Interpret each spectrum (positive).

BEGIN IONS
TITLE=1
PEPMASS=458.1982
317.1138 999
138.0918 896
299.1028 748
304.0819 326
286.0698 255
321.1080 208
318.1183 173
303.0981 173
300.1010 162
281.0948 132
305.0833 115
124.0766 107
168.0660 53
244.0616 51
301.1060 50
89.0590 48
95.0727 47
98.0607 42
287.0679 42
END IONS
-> Ion formula probably C23H28N3O7+. Confidence 0.82. Eluted at 3.2 min.
Peak formulas, by exact mass: 304.0819 C15H14NO6+; 300.1010 C20H14NO2+; 287.0679 C14H11N2O5+; 286.0698 C15H12NO5+; 281.0948 C21H13O+; 168.0660 C8H10NO3+; 138.0918 C8H12NO+; 124.0766 C7H10NO+; 98.0607 C5H8NO+; 89.0590 C4H9O2+

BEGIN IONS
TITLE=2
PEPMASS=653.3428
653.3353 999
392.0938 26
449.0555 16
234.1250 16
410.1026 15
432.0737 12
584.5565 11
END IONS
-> Ion formula probably C28H54NaO15+. Another ion of the same compound would help confirm this. Confidence 0.67. Eluted at 3.4 min.

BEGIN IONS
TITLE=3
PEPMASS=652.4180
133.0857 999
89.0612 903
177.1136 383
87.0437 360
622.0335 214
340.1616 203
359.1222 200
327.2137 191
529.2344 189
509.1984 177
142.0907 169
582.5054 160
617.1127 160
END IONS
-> Ion formula probably C28H62NO15+. Much of the strong signal is not assigned to this ion. Eluted at 3.5 min.

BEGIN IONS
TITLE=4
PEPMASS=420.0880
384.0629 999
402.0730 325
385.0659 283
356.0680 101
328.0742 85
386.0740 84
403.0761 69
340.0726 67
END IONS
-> Ion formula probably C21H14N3O7+. This scan alone may not settle the call. Confidence 0.72. Eluted at 3.6 min.
Peak formulas, by exact mass: 402.0730 C21H12N3O6+ (H2O lost)

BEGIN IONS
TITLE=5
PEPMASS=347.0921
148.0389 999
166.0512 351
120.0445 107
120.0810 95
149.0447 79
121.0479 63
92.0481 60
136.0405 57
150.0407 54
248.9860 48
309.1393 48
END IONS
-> Ion formula probably C16H15N2O7+. This scan alone may not settle the call. Confidence 0.54. Eluted at 3.4 min.
Peak formulas, by exact mass: 148.0389 C8H6NO2+; 136.0405 C7H6NO2+; 121.0479 C4H9O4+; 120.0810 C8H10N+; 120.0445 C7H6NO+; 92.0481 C6H6N+

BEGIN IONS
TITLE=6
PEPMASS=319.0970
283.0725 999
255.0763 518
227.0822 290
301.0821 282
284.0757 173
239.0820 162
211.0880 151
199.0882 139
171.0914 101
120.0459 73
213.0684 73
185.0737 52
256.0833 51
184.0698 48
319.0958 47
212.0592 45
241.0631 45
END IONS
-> Likely formula C15H14N2O6 ([M+H]+, ion C15H15N2O6+). Confidence 0.74. Eluted at 3.4 min.
Peak formulas, by exact mass: 301.0821 C15H13N2O5+ (H2O lost); 283.0725 C15H11N2O4+ (2 H2O lost); 255.0763 C14H11N2O3+ (CH2O2 + H2O lost); 239.0820 C14H11N2O2+ (CH4O4 lost); 227.0822 C13H11N2O2+ (C2H4O4 lost); 211.0880 C13H11N2O+; 171.0914 C11H11N2+

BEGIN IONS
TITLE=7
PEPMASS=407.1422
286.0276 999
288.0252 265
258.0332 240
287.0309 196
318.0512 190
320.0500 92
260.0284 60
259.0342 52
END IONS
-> Best structure, with high confidence: Amlodipine metabolite M9, CCOC(=O)c1c(COCCN)nc(C)c(C(=O)OC)c1-c1ccccc1Cl (C20H23ClN2O5, [M+H]+). Much of the strong signal is not assigned to this ion. Eluted at 4.2 min.

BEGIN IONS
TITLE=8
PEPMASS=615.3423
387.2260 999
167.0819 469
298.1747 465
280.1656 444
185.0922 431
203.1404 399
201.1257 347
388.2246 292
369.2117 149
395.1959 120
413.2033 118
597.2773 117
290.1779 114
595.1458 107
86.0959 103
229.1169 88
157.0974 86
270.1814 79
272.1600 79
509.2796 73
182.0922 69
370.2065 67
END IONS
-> Likely formula C27H46N6O10 ([M+H]+, ion C27H47N6O10+). Class: Polypeptides. This scan alone may not settle the call. Confidence 0.82. Eluted at 3.4 min.
Peak formulas, by exact mass: 413.2033 C18H29N4O7+; 395.1959 C16H31N2O9+; 298.1747 C14H24N3O4+; 290.1779 C11H24N5O4+; 201.1257 C14H17O+; 185.0922 C8H13N2O3+; 182.0922 C8H12N3O2+; 167.0819 C8H11N2O2+; 157.0974 C7H13N2O2+; 86.0959 C5H12N+

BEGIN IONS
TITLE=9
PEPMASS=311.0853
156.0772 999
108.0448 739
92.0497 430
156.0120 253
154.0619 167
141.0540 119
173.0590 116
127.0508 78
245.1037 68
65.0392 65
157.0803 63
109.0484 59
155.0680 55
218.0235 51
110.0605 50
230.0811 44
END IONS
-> [M+H]+ of C12H14N4O4S; best candidate, uncertain: Sulfadimethoxine, COc1cc(NS(=O)(=O)c2ccc(N)cc2)nc(OC)n1. This scan alone may not settle the call. Confidence 0.67. Eluted at 3.9 min.
Ranked candidates for C12H14N4O4S [M+H]+: 0.67 Sulfadimethoxine, COc1cc(NS(=O)(=O)c2ccc(N)cc2)nc(OC)n1; 0.07 Sulfadoxine, COc1ncnc(NS(=O)(=O)c2ccc(N)cc2)c1OC; 0.05 sulphamoprine, COc1cc(OC)nc(NS(=O)(=O)c2ccc(N)cc2)n1; 0.21 not listed
Peak formulas, by exact mass: 245.1037 C12H13N4O2+ (H2O2S lost); 156.0120 C6H6NO2S+; 141.0540 C7H9O3+; 127.0508 C5H7N2O2+; 110.0605 C6H8NO+; 108.0448 C6H6NO+; 92.0497 C6H6N+; 65.0392 C5H5+

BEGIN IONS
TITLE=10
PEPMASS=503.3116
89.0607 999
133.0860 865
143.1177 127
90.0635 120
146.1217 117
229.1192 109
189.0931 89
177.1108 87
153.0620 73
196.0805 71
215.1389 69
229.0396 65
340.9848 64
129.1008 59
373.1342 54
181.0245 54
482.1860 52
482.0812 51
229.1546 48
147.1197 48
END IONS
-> [M+H]+ of C22H46O12, probably undecaethylene glycol, OCCOCCOCCOCCOCCOCCOCCOCCOCCOCCOCCO. Class: Organooxygen compounds. This scan alone may not settle the call. Confidence 0.78. Eluted at 3.2 min.
Ranked candidates for C22H46O12 [M+H]+: 0.78 undecaethylene glycol, OCCOCCOCCOCCOCCOCCOCCOCCOCCOCCOCCO; 0.22 not listed
Peak formulas, by exact mass: 229.1192 C15H17O2+; 177.1108 C8H17O4+; 133.0860 C6H13O3+; 89.0607 C4H9O2+

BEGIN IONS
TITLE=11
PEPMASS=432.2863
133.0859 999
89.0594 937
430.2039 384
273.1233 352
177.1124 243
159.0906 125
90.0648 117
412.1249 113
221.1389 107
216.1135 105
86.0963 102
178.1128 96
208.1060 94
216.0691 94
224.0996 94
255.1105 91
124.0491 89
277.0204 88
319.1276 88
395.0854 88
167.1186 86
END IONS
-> [M+NH4]+ of C18H38O10, probably Nonaethylene glycol, OCCOCCOCCOCCOCCOCCOCCOCCOCCO. Class: Organooxygen compounds. This scan alone may not settle the call. Confidence 0.70. Eluted at 3.0 min.
Ranked candidates for C18H38O10 [M+NH4]+: 0.70 Nonaethylene glycol, OCCOCCOCCOCCOCCOCCOCCOCCOCCO; 0.30 not listed
Peak formulas, by exact mass: 221.1389 C10H21O5+; 216.0691 C5H14NO8+; 177.1124 C8H17O4+; 133.0859 C6H13O3+; 89.0594 C4H9O2+

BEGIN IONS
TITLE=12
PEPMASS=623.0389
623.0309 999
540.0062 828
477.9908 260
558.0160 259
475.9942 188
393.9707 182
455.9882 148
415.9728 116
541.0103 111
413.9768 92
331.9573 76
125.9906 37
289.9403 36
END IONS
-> Reads as inorganic or metal-containing ion. This scan alone may not settle the call. Confidence 0.76. Eluted at 3.8 min.

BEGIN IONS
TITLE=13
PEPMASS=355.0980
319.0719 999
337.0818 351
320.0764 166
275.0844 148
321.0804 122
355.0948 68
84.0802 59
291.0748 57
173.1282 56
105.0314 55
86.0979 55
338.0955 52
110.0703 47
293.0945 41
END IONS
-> Ion formula probably C18H15N2O6+. Confidence 0.65. Eluted at 3.1 min.
Peak formulas, by exact mass: 337.0818 C18H13N2O5+ (H2O lost); 319.0719 C18H11N2O4+ (2 H2O lost); 291.0748 C17H11N2O3+ (CH2O2 + H2O lost); 105.0314 C7H5O+

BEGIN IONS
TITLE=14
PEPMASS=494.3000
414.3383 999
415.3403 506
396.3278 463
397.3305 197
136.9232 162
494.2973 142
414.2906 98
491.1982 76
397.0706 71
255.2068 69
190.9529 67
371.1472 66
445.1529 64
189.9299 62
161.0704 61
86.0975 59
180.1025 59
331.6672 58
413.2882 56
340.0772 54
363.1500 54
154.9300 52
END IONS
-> Likely formula C27H43NO5S ([M+H]+, ion C27H44NO5S+). This scan alone may not settle the call. Confidence 0.74. Eluted at 4.2 min.
Peak formulas, by exact mass: 414.3383 C27H44NO2+ (SO3 lost); 396.3278 C27H42NO+ (H2O4S lost); 255.2068 C19H27+; 86.0975 C5H12N+

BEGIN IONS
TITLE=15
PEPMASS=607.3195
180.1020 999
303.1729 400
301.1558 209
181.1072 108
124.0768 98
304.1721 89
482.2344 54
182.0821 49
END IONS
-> Likely formula C33H42N4O7 ([M+H]+, ion C33H43N4O7+). Class: Tetrapyrroles and derivatives. Confidence 0.87. Eluted at 4.4 min.
Peak formulas, by exact mass: 482.2344 C31H32NO4+; 304.1721 C14H26NO6+; 303.1729 C22H23O+; 182.0821 C9H12NO3+; 180.1020 C10H14NO2+; 124.0768 C7H10NO+

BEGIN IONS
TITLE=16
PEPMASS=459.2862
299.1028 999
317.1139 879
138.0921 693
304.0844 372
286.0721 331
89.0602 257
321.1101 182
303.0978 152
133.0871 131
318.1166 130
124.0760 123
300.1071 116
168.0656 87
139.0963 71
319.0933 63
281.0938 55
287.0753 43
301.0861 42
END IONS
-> Ion formula probably C20H43O11+. This scan alone may not settle the call. Much of the strong signal is not assigned to this ion. Eluted at 3.1 min.

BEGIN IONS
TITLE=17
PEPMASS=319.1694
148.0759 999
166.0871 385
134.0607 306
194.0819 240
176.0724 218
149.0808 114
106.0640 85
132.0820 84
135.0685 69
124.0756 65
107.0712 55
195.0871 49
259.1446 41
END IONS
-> Likely formula C17H22N2O4 ([M+H]+, ion C17H23N2O4+). Confidence 0.87. Eluted at 3.8 min.
Peak formulas, by exact mass: 259.1446 C15H19N2O2+ (C2H4O2 lost); 194.0819 C10H12NO3+; 166.0871 C9H12NO2+; 148.0759 C9H10NO+; 134.0607 C8H8NO+; 132.0820 C9H10N+; 124.0756 C7H10NO+; 107.0712 C4H11O3+; 106.0640 C7H8N+

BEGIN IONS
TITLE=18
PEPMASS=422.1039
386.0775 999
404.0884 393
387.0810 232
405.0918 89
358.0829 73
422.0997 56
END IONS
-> Ion formula probably C21H16N3O7+. Confidence 0.66. Eluted at 3.6 min.
Peak formulas, by exact mass: 422.0997 precursor; 404.0884 C21H14N3O6+ (H2O lost); 386.0775 C21H12N3O5+ (2 H2O lost); 358.0829 C20H12N3O4+ (CH2O2 + H2O lost)

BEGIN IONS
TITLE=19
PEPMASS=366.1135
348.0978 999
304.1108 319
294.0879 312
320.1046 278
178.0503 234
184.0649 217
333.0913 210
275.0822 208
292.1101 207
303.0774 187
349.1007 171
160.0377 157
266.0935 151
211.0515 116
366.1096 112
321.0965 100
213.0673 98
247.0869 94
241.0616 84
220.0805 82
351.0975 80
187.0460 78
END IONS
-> Likely Amoxicillin, CC1(C)SC2C(NC(=O)C(N)c3ccc(O)cc3)C(=O)N2C1C(=O)O or a close isomer (C16H19N3O5S, [M+H]+). This scan alone may not settle the call. Confidence 0.77. Eluted at 3.3 min.
Ranked candidates for C16H19N3O5S [M+H]+: 0.32 Amoxicillin, CC1(C)SC2C(NC(=O)C(N)c3ccc(O)cc3)C(=O)N2C1C(=O)O; 0.05 amoxicillin diketopiperazine, CC1(C)SC(C2NC(=O)C(c3ccc(O)cc3)NC2=O)NC1C(=O)O; 0.05 CC1(C)SC2(N)C(C(=O)C(N)c3ccc(O)cc3)C(=O)N2C1C(=O)O; 0.58 not listed
Peak formulas, by exact mass: 366.1096 precursor; 348.0978 C16H18N3O4S+ (H2O lost); 320.1046 C15H18N3O3S+ (CH2O2 lost); 304.1108 C15H18N3O2S+ (CH2O3 lost); 303.0774 C15H15N2O3S+ (CH5NO2 lost); 292.1101 C14H18N3O2S+ (C2H2O3 lost); 275.0822 C14H15N2O2S+ (C2H5NO3 lost); 247.0869 C13H15N2OS+; 220.0805 C12H14NOS+; 213.0673 C9H13N2O2S+; 160.0377 C9H6NO2+

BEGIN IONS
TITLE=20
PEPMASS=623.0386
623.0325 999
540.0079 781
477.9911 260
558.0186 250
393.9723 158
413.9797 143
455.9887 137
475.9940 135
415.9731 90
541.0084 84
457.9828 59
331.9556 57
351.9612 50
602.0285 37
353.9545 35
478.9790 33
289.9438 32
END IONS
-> Reads as inorganic or metal-containing ion. This scan alone may not settle the call. Confidence 0.77. Eluted at 4.3 min.

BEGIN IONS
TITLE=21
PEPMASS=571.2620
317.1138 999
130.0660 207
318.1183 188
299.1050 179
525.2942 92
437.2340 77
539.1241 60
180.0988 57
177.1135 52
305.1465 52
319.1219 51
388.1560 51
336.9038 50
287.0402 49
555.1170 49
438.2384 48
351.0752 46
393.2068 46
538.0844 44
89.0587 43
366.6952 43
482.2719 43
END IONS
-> Likely formula C32H34N4O6 ([M+H]+, ion C32H35N4O6+). This scan alone may not settle the call. Confidence 0.76. Eluted at 4.1 min.
Peak formulas, by exact mass: 299.1050 C21H15O2+; 130.0660 C9H8N+

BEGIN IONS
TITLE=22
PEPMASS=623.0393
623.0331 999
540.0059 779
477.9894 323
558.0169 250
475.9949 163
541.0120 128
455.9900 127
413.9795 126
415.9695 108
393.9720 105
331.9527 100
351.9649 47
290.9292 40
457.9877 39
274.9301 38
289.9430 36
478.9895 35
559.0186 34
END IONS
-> Reads as inorganic or metal-containing ion. This scan alone may not settle the call. Confidence 0.75. Eluted at 3.3 min.

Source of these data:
Organism or sample type: Homo sapiens
MS platform: maXis
Preparation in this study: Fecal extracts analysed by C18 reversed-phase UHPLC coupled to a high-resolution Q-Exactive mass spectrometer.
Clinical group: ulcerative colitis
Material: feces
Title: IBD Severity Part 2 Human Samples
Keywords: Human, IBD, Fecal, Serum
Repository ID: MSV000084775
